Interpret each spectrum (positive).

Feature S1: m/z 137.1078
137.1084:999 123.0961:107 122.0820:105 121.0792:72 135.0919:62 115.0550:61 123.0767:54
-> Ion C8H13N2+, likely [M+H]+ of C8H12N2; structure open. Elutes at 144 s.

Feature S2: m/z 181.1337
163.1230:999[C10H15N2+ (H2O lost)] 151.1239:794[C9H15N2+ (CH2O lost)] 135.0920:555[C8H11N2+ (C2H6O lost)] 147.0934:525[C9H11N2+ (CH6O lost)] 136.0983:484 149.1049:464 150.1114:301 181.1349:268[precursor] 148.0979:235 137.0740:137 152.1251:137 134.0930:91 107.0618:77[C6H7N2+ (C4H10O lost)] 153.0965:72 163.0915:68 137.1033:67 176.0230:64 161.1034:62
-> Tentative composition C10H17N2O+. This spectrum alone may not be enough to confirm it. Elutes at 146 s.

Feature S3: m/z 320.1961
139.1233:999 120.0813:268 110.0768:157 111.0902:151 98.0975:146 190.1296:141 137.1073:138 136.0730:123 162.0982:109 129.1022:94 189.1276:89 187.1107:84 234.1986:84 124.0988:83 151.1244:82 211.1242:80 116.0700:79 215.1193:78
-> By mass alone: 151.1244 C9H15N2+, 139.1233 C8H15N2+, 120.0813 C8H10N+, 116.0700 C5H10NO2+, 98.0975 C6H12N+. Possible markers: 120.0813 (phenylalanine immonium). Ranked ion formulas (unconfirmed): C17H26N3O3+, score 0.30. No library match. Elutes at 157 s.

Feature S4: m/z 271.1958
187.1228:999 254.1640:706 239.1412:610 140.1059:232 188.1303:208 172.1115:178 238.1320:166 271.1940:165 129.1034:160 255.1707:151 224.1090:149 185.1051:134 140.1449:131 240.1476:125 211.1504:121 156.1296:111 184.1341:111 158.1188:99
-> By mass alone: 140.1449 C9H18N+. No formula scored well. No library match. Elutes at 162 s.

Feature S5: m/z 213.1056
123.0923:999[C7H11N2+ (C3H6OS lost)] 147.0935:590[C9H11N2+ (CH6OS lost)] 195.0924:309 213.1075:276[precursor] 122.0835:211 139.0868:122[C7H11N2O+ (C3H6S lost)] 148.0977:115 165.1021:72[C9H13N2O+ (CH4S lost)] 131.0624:69 124.0931:66 196.1045:66 149.1088:65[C9H13N2+ (CH4OS lost)] 150.1086:65 211.1503:59 166.1080:58 169.0824:56 121.0782:54 137.1094:46
-> Ion C10H17N2OS+, likely [M+H]+ of C10H16N2OS; structure open. Class: Diazines. A better scan would help confirm this. Elutes at 180 s.

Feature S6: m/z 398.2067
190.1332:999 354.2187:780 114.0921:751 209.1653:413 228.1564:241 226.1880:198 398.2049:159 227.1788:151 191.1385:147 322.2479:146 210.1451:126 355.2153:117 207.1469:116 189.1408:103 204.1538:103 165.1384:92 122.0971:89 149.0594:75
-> Neutral losses: CO2 to 354.2187. By mass alone: 122.0971 C8H12N+. No formula scored well. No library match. Elutes at 212 s.

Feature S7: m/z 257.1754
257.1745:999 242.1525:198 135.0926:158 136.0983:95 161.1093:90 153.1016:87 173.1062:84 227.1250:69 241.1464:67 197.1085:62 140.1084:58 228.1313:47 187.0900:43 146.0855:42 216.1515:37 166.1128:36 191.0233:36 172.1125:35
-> Neutral losses: C3H9NO2 to 166.1128. No formula scored well. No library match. Elutes at 216 s.

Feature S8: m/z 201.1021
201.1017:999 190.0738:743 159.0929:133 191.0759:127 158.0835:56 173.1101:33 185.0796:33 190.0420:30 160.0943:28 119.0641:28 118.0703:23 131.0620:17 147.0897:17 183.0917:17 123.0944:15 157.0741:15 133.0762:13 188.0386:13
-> Tentative composition C12H13N2O+. Elutes at 219 s.

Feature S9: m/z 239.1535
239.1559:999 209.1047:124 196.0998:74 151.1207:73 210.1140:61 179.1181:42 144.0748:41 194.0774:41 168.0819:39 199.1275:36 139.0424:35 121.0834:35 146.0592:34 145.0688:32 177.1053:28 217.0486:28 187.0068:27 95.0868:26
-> Tentative composition C16H19N2+. Elutes at 221 s.

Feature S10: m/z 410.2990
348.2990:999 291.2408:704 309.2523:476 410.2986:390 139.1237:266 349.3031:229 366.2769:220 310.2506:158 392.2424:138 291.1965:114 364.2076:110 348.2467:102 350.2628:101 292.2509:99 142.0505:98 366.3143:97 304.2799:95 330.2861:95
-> By mass alone: 142.0505 C6H8NO3+, 139.1237 C8H15N2+. Ranked ion formulas (unconfirmed): C22H40N3O4+, score 0.25. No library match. Elutes at 254 s.

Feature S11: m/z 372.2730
120.0662:999[C4H10NO3+] 102.0566:614[C4H8NO2+] 106.0503:398[C3H8NO3+] 308.2557:300 354.2638:192[C20H36NO4+ (H2O lost)] 149.1328:139[C11H17+] 271.2245:114 147.1203:94 207.2062:91 163.1518:84 99.0835:82 133.1019:79[C10H13+] 109.1026:77[C8H13+] 136.1218:77 97.1038:77 95.0872:75[C7H11+] 121.0714:71 151.1455:71
-> Ion C20H38NO5+, likely [M+H]+ of C20H37NO5; structure open. Class: Carboxylic acids and derivatives. Elutes at 317 s.
Possible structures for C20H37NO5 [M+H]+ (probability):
- CCCCCCCCC(=O)CCCCCCC(=O)NC(C(=O)O)C(C)O (in silico) 13%
- other 87%

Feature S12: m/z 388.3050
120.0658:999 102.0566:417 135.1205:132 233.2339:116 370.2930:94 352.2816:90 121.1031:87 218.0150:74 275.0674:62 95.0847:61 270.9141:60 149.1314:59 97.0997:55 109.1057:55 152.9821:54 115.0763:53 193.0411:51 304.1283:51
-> Ranked ion formulas (unconfirmed): C21H42NO5+, score 0.85. Top candidate: [M+H]+ of C21H41NO5. Under C21H42NO5+: assigned ions: 370.2930 C21H40NO4+, 120.0658 C4H10NO3+, 115.0763 C6H11O2+, 102.0566 C4H8NO2+, 95.0847 C7H11+. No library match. Elutes at 326 s.

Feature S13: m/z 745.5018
195.0017:999 551.5103:109 184.8824:109 176.9963:99 284.8096:82 381.2910:80 191.0661:78 552.5007:74 127.1486:68[C9H19+] 670.3015:64 95.0783:61 123.0461:61 515.2372:57 196.0036:56 385.9273:54 141.0941:52 365.2075:50
-> Ion C38H75NaO10P+, likely [M+Na]+ of C38H75O10P; structure open. Class: Glycerophospholipids. Elutes at 497 s.

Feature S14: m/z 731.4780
195.0014:999 687.4471:381 686.4384:211 537.4952:92 688.4590:92 538.4997:80 197.0086:72 731.4813:70 176.9915:63[C3H7NaO5P+] 564.4691:63 689.4304:58 563.4597:52 197.0802:52 266.1329:51 123.0458:49[C7H7O2+] 196.0107:48 291.1567:48 120.9639:48
-> Tentative composition C37H73NaO10P+. Elutes at 621 s.

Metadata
Organism or sample type: Bacillus subtilis
Instrument: maXis
Strain: EA-CB0015
Genotype: morphotype S
Dataset: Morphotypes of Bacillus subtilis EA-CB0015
